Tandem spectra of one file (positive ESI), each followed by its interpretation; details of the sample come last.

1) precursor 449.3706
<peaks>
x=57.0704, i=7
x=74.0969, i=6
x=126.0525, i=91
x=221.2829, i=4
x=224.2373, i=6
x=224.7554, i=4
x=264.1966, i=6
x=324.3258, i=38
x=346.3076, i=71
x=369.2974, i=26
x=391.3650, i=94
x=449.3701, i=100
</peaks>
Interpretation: Best ion formula, uncertain: C25H50N2NaO3+. Eluted at 5.6 min.

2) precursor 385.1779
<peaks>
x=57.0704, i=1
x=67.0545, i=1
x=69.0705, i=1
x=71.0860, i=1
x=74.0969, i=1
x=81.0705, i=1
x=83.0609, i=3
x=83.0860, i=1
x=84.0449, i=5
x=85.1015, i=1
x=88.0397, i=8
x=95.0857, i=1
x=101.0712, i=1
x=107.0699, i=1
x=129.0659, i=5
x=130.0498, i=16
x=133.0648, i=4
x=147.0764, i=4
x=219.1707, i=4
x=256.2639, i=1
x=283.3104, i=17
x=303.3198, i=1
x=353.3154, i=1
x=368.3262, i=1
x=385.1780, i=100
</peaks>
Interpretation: Small ions: 147.0764 C5H11N2O3+, 133.0648 C9H9O+, 130.0498 C5H8NO3+, 129.0659 C5H9N2O2+, 101.0712 C4H9N2O+, 95.0857 C7H11+, 88.0397 C3H6NO2+, 85.1015 C6H13+, 84.0449 C4H6NO+, 83.0860 C6H11+, 83.0609 C4H7N2+, 74.0969 C4H12N+, 71.0860 C5H11+, 57.0704 C4H9+. Often a marker: 84.0449 (glutamate or glutamine fragment); isomers are possible. Formula: undetermined. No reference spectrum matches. Eluted at 5.6 min.

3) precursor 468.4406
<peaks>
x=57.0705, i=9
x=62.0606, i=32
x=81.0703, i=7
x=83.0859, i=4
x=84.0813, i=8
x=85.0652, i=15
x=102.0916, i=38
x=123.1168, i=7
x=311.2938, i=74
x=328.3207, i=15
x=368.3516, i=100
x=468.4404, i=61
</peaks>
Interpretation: Composition C29H58NO3+; not identified further. Eluted at 5.6 min.

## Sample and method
Source: Streptomyces sp.
MS platform: Q Exactive HF
Data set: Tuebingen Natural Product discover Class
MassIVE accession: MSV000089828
